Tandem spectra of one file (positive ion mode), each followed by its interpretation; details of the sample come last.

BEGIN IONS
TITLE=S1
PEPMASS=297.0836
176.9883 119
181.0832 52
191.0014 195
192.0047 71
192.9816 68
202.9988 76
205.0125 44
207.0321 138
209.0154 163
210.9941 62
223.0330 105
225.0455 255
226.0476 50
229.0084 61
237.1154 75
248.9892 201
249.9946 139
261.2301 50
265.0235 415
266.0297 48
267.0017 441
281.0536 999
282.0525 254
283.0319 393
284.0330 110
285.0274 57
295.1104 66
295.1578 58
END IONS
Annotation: Likely siloxane background ion. A better scan would help confirm this. Retention 328 s.

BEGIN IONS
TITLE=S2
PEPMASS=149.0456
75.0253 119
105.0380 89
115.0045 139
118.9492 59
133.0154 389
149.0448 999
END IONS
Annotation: The ion is C6H13S2+. A better scan would help confirm this. Retention 328 s.

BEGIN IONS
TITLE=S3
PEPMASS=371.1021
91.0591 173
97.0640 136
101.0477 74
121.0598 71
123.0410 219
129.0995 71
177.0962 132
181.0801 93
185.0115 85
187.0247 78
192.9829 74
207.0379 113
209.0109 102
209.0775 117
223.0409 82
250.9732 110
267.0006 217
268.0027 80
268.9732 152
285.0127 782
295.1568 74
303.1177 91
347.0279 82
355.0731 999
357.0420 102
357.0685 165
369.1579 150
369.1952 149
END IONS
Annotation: Best ion formula, uncertain: C20H14F3N2O2+. Another ion of the same compound would help confirm this. Some main peaks are unassigned, so the spectrum may be mixed. Retention 329 s.

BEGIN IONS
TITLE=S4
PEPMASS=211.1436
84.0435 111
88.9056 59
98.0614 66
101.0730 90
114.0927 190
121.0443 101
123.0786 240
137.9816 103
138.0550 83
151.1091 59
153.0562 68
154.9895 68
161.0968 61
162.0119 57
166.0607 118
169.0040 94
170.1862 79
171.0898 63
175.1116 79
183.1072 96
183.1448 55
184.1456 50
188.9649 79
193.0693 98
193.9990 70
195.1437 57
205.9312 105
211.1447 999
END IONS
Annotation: Best ion formula, uncertain: C11H19N2O2+. A better scan would help confirm this. Retention 330 s.

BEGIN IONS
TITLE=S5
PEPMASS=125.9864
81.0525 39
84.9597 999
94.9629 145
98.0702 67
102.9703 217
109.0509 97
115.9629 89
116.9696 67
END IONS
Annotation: Probably not a sample metabolite as such: calcium adduct ion, CaC3H4NO2+. Retention 334 s.

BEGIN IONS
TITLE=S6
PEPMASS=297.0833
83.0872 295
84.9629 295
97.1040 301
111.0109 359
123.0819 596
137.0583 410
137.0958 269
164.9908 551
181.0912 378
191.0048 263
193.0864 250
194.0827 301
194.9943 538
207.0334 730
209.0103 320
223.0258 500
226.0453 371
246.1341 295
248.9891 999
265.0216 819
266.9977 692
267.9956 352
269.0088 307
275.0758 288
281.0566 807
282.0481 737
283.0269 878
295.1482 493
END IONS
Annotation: Best ion formula, uncertain: C12H13F3N2NaO2+. A better scan would help confirm this. Some main peaks are unassigned, so the spectrum may be mixed. Retention 346 s.

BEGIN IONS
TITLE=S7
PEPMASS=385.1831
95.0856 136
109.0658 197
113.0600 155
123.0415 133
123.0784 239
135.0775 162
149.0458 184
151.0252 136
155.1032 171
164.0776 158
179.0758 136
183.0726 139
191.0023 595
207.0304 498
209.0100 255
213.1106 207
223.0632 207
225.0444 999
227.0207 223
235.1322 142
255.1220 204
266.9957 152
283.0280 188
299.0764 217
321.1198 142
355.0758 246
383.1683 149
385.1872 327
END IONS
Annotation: Likely siloxane background ion. A better scan would help confirm this. Retention 348 s.

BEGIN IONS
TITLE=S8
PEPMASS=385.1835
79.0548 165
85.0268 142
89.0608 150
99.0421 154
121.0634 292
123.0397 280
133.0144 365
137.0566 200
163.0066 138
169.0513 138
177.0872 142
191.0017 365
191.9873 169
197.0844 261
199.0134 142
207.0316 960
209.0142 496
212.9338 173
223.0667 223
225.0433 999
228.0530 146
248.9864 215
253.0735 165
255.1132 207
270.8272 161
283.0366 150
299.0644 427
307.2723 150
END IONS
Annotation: Likely siloxane background ion. A better scan would help confirm this. Retention 350 s.

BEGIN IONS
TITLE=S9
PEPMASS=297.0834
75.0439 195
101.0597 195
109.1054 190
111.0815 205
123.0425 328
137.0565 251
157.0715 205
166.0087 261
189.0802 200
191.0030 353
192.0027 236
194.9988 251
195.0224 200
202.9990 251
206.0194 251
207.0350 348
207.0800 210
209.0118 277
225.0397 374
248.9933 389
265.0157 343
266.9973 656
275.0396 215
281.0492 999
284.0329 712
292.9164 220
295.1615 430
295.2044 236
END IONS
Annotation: Best ion formula, uncertain: C12H13F3N2NaO2+. A better scan would help confirm this. Retention 351 s.

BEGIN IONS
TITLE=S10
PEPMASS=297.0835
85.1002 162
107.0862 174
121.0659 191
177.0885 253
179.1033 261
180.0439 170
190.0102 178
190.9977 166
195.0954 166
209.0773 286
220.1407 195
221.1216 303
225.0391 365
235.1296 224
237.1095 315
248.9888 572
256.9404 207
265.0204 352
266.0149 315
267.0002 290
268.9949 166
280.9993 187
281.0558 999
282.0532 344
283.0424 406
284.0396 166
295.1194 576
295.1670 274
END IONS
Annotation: Best ion formula, uncertain: C12H13F3N2NaO2+. A better scan would help confirm this. Some main peaks are unassigned, so the spectrum may be mixed. Retention 352 s.

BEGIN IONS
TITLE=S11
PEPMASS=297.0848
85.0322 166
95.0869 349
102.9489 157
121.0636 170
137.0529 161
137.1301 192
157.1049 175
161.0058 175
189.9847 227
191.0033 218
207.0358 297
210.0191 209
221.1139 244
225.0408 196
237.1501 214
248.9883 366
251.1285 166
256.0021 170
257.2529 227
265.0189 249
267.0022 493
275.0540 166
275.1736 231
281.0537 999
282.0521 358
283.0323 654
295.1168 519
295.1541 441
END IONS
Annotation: Best ion formula, uncertain: C12H13F3N2NaO2+. A better scan would help confirm this. Some main peaks are unassigned, so the spectrum may be mixed. Retention 353 s.

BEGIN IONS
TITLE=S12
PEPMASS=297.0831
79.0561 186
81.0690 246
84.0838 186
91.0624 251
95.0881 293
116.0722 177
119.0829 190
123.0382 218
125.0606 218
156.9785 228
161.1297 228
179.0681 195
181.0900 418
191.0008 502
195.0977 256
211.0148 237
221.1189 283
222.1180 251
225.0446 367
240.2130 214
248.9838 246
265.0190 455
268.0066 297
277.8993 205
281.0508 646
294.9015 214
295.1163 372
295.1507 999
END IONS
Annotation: Best ion formula, uncertain: C12H13F3N2NaO2+. A better scan would help confirm this. Some main peaks are unassigned, so the spectrum may be mixed. Retention 354 s.

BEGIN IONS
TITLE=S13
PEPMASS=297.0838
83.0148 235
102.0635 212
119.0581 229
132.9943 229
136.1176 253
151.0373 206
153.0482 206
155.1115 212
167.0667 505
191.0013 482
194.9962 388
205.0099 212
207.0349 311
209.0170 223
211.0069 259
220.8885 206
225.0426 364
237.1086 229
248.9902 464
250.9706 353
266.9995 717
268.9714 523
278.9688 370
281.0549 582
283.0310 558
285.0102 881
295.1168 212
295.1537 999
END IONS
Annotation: Best ion formula, uncertain: C12H13F3N2NaO2+. A better scan would help confirm this. Some main peaks are unassigned, so the spectrum may be mixed. Retention 357 s.

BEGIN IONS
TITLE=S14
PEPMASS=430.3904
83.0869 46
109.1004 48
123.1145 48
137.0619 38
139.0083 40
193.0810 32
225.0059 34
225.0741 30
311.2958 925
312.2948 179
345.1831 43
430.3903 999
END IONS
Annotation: Best ion formula, uncertain: C25H52NO4+. Retention 357 s.

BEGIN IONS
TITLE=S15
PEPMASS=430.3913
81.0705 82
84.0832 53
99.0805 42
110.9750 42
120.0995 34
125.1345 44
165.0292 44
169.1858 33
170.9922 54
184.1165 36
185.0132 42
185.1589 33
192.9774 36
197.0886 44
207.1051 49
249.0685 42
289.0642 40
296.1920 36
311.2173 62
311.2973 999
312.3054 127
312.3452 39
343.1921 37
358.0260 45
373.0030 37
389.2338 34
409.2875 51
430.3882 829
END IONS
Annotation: The ion is C25H52NO4+. A better scan would help confirm this. Retention 359 s.

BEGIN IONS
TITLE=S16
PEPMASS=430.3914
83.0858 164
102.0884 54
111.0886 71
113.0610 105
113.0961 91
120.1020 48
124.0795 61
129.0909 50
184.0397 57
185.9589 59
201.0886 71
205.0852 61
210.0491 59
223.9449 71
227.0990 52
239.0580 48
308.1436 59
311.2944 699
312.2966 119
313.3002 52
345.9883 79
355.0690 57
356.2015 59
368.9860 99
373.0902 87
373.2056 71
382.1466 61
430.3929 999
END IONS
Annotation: Best ion formula, uncertain: C25H52NO4+. Retention 360 s.

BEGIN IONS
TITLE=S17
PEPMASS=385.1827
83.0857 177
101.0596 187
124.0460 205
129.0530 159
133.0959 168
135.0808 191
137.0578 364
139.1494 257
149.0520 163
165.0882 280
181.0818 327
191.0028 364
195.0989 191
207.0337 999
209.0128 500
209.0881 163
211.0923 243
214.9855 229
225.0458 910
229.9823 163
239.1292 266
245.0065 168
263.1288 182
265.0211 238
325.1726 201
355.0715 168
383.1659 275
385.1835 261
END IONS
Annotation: Likely siloxane background ion. A better scan would help confirm this. Retention 364 s.

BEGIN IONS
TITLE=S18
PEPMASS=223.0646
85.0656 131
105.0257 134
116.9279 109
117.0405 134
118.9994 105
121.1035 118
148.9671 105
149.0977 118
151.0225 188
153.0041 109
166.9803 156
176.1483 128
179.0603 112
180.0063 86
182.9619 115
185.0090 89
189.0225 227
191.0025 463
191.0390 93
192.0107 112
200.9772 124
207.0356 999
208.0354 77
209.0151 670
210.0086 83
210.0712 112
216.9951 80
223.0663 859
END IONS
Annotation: Best ion formula, uncertain: C9H19S3+. A better scan would help confirm this. Some main peaks are unassigned, so the spectrum may be mixed. Retention 368 s.

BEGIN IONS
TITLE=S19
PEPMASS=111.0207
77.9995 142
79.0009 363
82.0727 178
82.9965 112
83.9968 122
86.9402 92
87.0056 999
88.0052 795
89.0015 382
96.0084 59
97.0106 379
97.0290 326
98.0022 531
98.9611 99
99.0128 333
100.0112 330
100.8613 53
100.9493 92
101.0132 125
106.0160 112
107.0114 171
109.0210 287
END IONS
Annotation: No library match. No confident formula. By mass alone: 96.0084 C4H2NO2+. Retention 368 s.

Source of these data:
Source: Eggerthella lenta
Acquired on: maXis
Preparation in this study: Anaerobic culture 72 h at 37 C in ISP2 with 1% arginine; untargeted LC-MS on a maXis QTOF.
Medium: ISP2 with 1% arginine
Method: maXis
Time: 72 h
Strain: 1356FAA
Setting: anaerobic, 37 C
Project: UCSF E lenta cultures of 30 isolates
